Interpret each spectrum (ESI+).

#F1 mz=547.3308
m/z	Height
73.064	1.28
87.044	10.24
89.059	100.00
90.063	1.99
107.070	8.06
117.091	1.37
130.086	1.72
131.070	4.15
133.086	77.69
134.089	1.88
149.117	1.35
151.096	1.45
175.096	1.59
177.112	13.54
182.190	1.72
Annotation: Likely dodecaethylene glycol, OCCOCCOCCOCCOCCOCCOCCOCCOCCOCCOCCOCCO (C24H50O13, [M+H]+). Class: Organooxygen compounds. Estimated probability 0.84. Retention 4.0 min.
Peak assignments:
87.044: C4H7O2+
89.059: C4H9O2+
107.070: C4H11O3+
131.070: C6H11O3+
133.086: C6H13O3+
177.112: C8H17O4+
Structure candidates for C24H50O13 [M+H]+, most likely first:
dodecaethylene glycol, OCCOCCOCCOCCOCCOCCOCCOCCOCCOCCOCCOCCO, p=0.84
not listed, p=0.16

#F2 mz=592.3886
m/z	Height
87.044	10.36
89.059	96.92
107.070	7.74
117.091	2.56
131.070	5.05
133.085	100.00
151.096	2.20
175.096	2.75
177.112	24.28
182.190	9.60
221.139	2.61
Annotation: Ion C26H58NO13+, likely [M+NH4]+ of C26H54O13; structure open. Class: Organooxygen compounds. Estimated probability 0.76. Retention 4.0 min.
Peak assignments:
87.044: C4H7O2+
89.059: C4H9O2+
107.070: C4H11O3+
131.070: C6H11O3+
133.085: C6H13O3+
177.112: C8H17O4+
182.190: C12H24N+
Structure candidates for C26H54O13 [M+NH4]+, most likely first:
CCOCCOCCOCCOCCOCCOCCOCCOCCOCCOCCOCCOCCO, p=0.43
OCCOCCOCCOCCOCCOCCCCOCCOCCOCCOCCOCCOCCO, p=0.05
not listed, p=0.52

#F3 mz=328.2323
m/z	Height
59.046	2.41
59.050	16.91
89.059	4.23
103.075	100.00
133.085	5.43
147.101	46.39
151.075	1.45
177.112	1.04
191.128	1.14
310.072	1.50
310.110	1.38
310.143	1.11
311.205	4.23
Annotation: Tentatively COCCOCCOCCOCCOCCOCCOC or a related isomer (C14H30O7, [M+NH4]+). Class: Organooxygen compounds. Estimated probability 0.51. Retention 4.1 min.
Peak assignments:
59.050: C3H7O+
89.059: C4H9O2+
103.075: C5H11O2+
133.085: C6H13O3+
147.101: C7H15O3+
311.205: C14H31O7+ loss of NH3
Structure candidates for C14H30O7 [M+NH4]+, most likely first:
COCCOCCOCCOCCOCCOCCOC, p=0.32
COCCOCCOCCOCCCOCCOCCO, p=0.06
OCCOCCOCCCOCCCOCCOCCO, p=0.05
not listed, p=0.57

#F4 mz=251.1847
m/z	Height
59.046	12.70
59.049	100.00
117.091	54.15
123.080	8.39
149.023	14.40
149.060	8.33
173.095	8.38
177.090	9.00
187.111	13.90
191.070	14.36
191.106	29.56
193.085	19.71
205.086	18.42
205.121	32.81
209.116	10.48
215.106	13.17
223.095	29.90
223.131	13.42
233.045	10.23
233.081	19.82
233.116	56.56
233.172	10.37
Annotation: Ion C12H27O5+, likely [M+H]+ of C12H26O5; structure open. Retention 4.2 min.

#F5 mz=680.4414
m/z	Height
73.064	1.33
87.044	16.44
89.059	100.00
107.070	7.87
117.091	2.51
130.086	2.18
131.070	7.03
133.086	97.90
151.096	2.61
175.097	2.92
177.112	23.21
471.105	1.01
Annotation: Ion C30H66NO15+, likely [M+NH4]+ of C30H62O15; structure open. Class: Organooxygen compounds. Estimated probability 0.87. Retention 4.3 min.
Peak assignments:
87.044: C4H7O2+
89.059: C4H9O2+
107.070: C4H11O3+
131.070: C6H11O3+
133.086: C6H13O3+
177.112: C8H17O4+
Structure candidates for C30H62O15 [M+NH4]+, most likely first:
CCOCCOCCOCCOCCOCCOCCOCCOCCOCCOCCOCCOCCOCCOCCO, p=0.43
OCCOCCOCCOCCOCCOCCOCCCCOCCOCCOCCOCCOCCOCCOCCO, p=0.17
not listed, p=0.40

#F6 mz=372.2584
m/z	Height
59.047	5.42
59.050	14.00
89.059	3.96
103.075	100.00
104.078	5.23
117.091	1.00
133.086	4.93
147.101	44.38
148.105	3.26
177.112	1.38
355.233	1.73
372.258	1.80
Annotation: Likely COCCOCCOCCOCCOCCOCCOCCOC (C16H34O8, [M+NH4]+). Class: Organooxygen compounds. Estimated probability 0.80. Retention 4.3 min.
Peak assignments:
59.050: C3H7O+
103.075: C5H11O2+
133.086: C6H13O3+
147.101: C7H15O3+
372.258: C16H38NO8+ precursor
Structure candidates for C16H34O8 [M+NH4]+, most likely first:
COCCOCCOCCOCCOCCOCCOCCOC, p=0.80
not listed, p=0.20

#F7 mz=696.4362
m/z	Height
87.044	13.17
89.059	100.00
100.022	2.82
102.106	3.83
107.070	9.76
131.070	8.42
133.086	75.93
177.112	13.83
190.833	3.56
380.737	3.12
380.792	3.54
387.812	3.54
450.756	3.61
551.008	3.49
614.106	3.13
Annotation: Likely HO-PEG15-OH, OCCOCCOCCOCCOCCOCCOCCOCCOCCOCCOCCOCCOCCOCCOCCO (C30H62O16, [M+NH4]+). Class: Organooxygen compounds. Estimated probability 0.88. Retention 4.4 min.
Peak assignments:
87.044: C4H7O2+
89.059: C4H9O2+
107.070: C4H11O3+
131.070: C6H11O3+
133.086: C6H13O3+
177.112: C8H17O4+
Structure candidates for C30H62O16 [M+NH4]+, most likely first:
HO-PEG15-OH, OCCOCCOCCOCCOCCOCCOCCOCCOCCOCCOCCOCCOCCOCCOCCO, p=0.88
not listed, p=0.12

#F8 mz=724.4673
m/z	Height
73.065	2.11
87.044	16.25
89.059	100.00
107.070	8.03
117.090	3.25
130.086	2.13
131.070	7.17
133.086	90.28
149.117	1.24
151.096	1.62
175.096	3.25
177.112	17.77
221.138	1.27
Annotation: Tentative composition C32H70NO16+. Estimated probability 0.59. Retention 4.4 min.
Peak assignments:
87.044: C4H7O2+
89.059: C4H9O2+
107.070: C4H11O3+
131.070: C6H11O3+
133.086: C6H13O3+
177.112: C8H17O4+
Structure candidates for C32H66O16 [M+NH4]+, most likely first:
OCCOCCOCCOCCOCCOCCOCCOCCCCOCCOCCOCCOCCOCCOCCOCCO (in silico), p=0.11
CCOCCOCCOCCOCCOCCOCCOCCOCCOCCOCCOCCOCCOCCOCCOCCO, p=0.04
not listed, p=0.85

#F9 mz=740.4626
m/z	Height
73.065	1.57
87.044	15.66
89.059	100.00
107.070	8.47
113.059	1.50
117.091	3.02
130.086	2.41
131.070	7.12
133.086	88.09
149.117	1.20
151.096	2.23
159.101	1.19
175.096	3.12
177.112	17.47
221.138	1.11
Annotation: Likely HO-PEG16-OH, OCCOCCOCCOCCOCCOCCOCCOCCOCCOCCOCCOCCOCCOCCOCCOCCO (C32H66O17, [M+NH4]+). Class: Organooxygen compounds. Estimated probability 0.84. Retention 4.5 min.
Peak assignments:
87.044: C4H7O2+
89.059: C4H9O2+
107.070: C4H11O3+
131.070: C6H11O3+
133.086: C6H13O3+
177.112: C8H17O4+
Structure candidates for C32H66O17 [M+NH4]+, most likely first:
HO-PEG16-OH, OCCOCCOCCOCCOCCOCCOCCOCCOCCOCCOCCOCCOCCOCCOCCOCCO, p=0.84
not listed, p=0.16

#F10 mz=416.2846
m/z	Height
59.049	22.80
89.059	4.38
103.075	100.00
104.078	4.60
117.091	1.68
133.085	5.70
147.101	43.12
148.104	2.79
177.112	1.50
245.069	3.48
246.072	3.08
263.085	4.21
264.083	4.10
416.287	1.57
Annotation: Likely COCCOCCOCCOCCOCCOCCOCCOCCOC (C18H38O9, [M+NH4]+). Class: Organooxygen compounds. Estimated probability 0.78. Retention 4.5 min.
Peak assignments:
59.049: C3H7O+
89.059: C4H9O2+
103.075: C5H11O2+
133.085: C6H13O3+
147.101: C7H15O3+
416.287: C18H42NO9+ precursor
Structure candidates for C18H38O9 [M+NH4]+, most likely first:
COCCOCCOCCOCCOCCOCCOCCOCCOC, p=0.78
not listed, p=0.22

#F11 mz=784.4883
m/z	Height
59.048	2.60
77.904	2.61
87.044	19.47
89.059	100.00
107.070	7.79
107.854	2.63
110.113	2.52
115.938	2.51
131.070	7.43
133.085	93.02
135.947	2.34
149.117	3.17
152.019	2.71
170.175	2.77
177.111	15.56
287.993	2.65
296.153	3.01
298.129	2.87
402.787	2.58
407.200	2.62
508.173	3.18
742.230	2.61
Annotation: Likely HO-PEG17-OH, OCCOCCOCCOCCOCCOCCOCCOCCOCCOCCOCCOCCOCCOCCOCCOCCOCCO (C34H70O18, [M+NH4]+). Class: Organooxygen compounds. Estimated probability 0.86. Retention 4.6 min.
Peak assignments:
87.044: C4H7O2+
89.059: C4H9O2+
107.070: C4H11O3+
131.070: C6H11O3+
133.085: C6H13O3+
177.111: C8H17O4+
Structure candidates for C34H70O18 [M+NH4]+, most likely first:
HO-PEG17-OH, OCCOCCOCCOCCOCCOCCOCCOCCOCCOCCOCCOCCOCCOCCOCCOCCOCCO, p=0.86
not listed, p=0.14

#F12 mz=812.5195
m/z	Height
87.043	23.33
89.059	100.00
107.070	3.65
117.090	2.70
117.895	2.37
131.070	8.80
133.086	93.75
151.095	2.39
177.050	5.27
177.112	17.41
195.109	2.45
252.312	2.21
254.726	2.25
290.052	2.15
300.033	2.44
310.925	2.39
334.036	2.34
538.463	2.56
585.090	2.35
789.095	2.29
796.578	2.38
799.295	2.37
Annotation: Ion C36H78NO18+, likely [M+NH4]+ of C36H74O18; structure open. Class: Organooxygen compounds. Estimated probability 0.88. Retention 4.7 min.
Peak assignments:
87.043: C4H7O2+
89.059: C4H9O2+
131.070: C6H11O3+
133.086: C6H13O3+
177.112: C8H17O4+
Structure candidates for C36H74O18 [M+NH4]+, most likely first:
CCC(COCCOCCOCCOCCOCCO)(COCCOCCOCCOCCOCCO)COCCOCCOCCOCCOCCO, p=0.30
CCC(COCCOCCOCCOCCO)(COCCOCCOCCOCCO)COCCOCCOCCOCCOCCOCCOCCO (in silico), p=0.05
CCC(CO)(COCCOCCOCCOCCOCCOCCOCCO)COCCOCCOCCOCCOCCOCCOCCOCCO (in silico), p=0.04
not listed, p=0.61

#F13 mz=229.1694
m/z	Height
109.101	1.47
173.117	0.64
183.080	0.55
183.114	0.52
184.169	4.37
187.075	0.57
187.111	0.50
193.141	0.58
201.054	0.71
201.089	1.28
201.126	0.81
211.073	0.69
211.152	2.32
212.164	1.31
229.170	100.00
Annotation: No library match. Formula: undetermined. Fragments with one fitting formula: 109.101 C8H13+. Retention 4.7 min.

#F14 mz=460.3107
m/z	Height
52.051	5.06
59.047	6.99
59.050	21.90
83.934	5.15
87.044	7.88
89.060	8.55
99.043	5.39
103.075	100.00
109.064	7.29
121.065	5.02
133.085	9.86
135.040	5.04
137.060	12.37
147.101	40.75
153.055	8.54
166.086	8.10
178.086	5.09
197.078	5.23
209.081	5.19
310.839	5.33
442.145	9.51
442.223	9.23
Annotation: Ion C20H46NO10+, likely [M+NH4]+ of C20H42O10; structure open. Class: Organooxygen compounds. Estimated probability 0.75. Retention 4.7 min.
Peak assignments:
59.050: C3H7O+
87.044: C4H7O2+
89.060: C4H9O2+
99.043: C5H7O2+
103.075: C5H11O2+
109.064: C7H9O+
121.065: C8H9O+
133.085: C6H13O3+
137.060: C8H9O2+
147.101: C7H15O3+
153.055: C8H9O3+
166.086: C9H12NO2+
178.086: C10H12NO2+
209.081: C11H13O4+
Structure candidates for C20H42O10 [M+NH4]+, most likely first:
COCCOCCOCCOCCOCCOCCOCCOCCOCCOC, p=0.43
COCCOCCOCCOCCOCCOCCOCCOCCOCCCO, p=0.03
not listed, p=0.54

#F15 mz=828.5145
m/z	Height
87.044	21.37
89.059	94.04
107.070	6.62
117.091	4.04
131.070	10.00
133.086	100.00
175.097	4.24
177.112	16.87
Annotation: Likely OCCOCCOCCOCCOCCOCCOCCOCCOCCOCCOCCOCCOCCOCCOCCOCCOCCOCCO (C36H74O19, [M+NH4]+). Class: Organooxygen compounds. Estimated probability 0.70. Retention 4.8 min.
Peak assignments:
87.044: C4H7O2+
89.059: C4H9O2+
107.070: C4H11O3+
117.091: C6H13O2+
131.070: C6H11O3+
133.086: C6H13O3+
177.112: C8H17O4+
Structure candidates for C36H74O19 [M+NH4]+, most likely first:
OCCOCCOCCOCCOCCOCCOCCOCCOCCOCCOCCOCCOCCOCCOCCOCCOCCOCCO, p=0.70
not listed, p=0.30

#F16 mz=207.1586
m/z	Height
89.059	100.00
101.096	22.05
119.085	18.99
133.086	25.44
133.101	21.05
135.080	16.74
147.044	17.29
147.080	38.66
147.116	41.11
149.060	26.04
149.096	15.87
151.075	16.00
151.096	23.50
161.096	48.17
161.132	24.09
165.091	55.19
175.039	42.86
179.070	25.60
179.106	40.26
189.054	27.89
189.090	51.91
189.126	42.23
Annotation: Composition C10H23O4+; not identified further. A better scan would help confirm this. Retention 4.8 min.

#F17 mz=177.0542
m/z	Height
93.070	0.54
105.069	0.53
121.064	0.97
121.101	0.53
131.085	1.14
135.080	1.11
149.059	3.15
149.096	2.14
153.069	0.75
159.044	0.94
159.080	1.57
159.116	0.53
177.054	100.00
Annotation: Composition C10H9O3+; not identified further. A better scan would help confirm this. Retention 4.8 min.

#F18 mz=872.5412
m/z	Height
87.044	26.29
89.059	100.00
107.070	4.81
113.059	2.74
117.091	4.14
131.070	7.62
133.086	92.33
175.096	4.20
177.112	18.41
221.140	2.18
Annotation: Likely OCCOCCOCCOCCOCCOCCOCCOCCOCCOCCOCCOCCOCCOCCOCCOCCOCCOCCOCCO (C38H78O20, [M+NH4]+). Class: Organooxygen compounds. Estimated probability 0.73. Retention 4.9 min.
Peak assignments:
87.044: C4H7O2+
89.059: C4H9O2+
107.070: C4H11O3+
117.091: C6H13O2+
131.070: C6H11O3+
133.086: C6H13O3+
175.096: C8H15O4+
177.112: C8H17O4+
Structure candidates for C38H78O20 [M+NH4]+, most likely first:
OCCOCCOCCOCCOCCOCCOCCOCCOCCOCCOCCOCCOCCOCCOCCOCCOCCOCCOCCO, p=0.73
not listed, p=0.27

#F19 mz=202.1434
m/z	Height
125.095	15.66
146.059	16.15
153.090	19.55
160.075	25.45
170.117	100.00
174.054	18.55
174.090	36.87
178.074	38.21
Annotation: Tentative composition C10H20NO3+. Retention 4.9 min.

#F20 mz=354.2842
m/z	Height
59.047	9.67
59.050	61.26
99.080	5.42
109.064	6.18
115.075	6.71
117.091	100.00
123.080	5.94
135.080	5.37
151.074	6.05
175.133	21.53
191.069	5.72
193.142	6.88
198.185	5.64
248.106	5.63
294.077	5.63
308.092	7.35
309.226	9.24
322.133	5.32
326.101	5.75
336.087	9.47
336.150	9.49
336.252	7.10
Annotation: Ion C17H40NO6+, likely [M+NH4]+ of C17H36O6; structure open. Class: Organooxygen compounds. Estimated probability 0.89. Retention 4.9 min.
Peak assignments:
59.050: C3H7O+
99.080: C6H11O+
109.064: C7H9O+
115.075: C6H11O2+
117.091: C6H13O2+
123.080: C8H11O+
135.080: C9H11O+
175.133: C9H19O3+
193.142: C9H21O4+
309.226: C15H33O6+ loss of C2H7N
Structure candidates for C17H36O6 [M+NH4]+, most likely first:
CCOCC(C)OCC(C)OCC(C)OCC(C)OCC(C)O, p=0.18
CCOC(C)COC(C)COC(C)COC(C)COC(C)CO, p=0.14
not listed, p=0.68

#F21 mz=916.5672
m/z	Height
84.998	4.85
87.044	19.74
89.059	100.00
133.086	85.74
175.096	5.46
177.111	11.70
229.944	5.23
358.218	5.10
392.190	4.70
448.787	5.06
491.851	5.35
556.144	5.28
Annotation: Likely OCCOCCOCCOCCOCCOCCOCCOCCOCCOCCOCCOCCOCCOCCOCCOCCOCCOCCOCCOCCO (C40H82O21, [M+NH4]+). Class: Organooxygen compounds. Estimated probability 0.76. Retention 5.0 min.
Peak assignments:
87.044: C4H7O2+
89.059: C4H9O2+
133.086: C6H13O3+
175.096: C8H15O4+
177.111: C8H17O4+
392.190: C17H30NO9+
Structure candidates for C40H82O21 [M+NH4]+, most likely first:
OCCOCCOCCOCCOCCOCCOCCOCCOCCOCCOCCOCCOCCOCCOCCOCCOCCOCCOCCOCCO, p=0.76
not listed, p=0.24

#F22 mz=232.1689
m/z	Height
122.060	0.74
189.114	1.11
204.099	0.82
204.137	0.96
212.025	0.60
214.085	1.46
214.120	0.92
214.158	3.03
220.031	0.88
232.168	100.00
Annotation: Ion C15H22NO+, likely [M+H]+ of C15H21NO; structure open. Estimated probability 0.76. Retention 5.0 min.
Peak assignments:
122.060: C7H8NO+
189.114: C12H15NO+•
204.137: C13H18NO+ loss of C2H4
214.158: C15H20N+ loss of H2O
232.168: C15H22NO+ precursor
Structure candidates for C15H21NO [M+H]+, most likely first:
alpha-pyrrolidinopentiophenone, CCCC(C(=O)c1ccccc1)N1CCCC1, p=0.22
not listed, p=0.78

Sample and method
Source given for the study: environmental samples
Instrument: LTQ Orbitrap Elite
Material: aerosol
Latitude and longitude as deposited: 32.54 N, 117.12 W
Setting: coastal air
Site: Border Field
Method: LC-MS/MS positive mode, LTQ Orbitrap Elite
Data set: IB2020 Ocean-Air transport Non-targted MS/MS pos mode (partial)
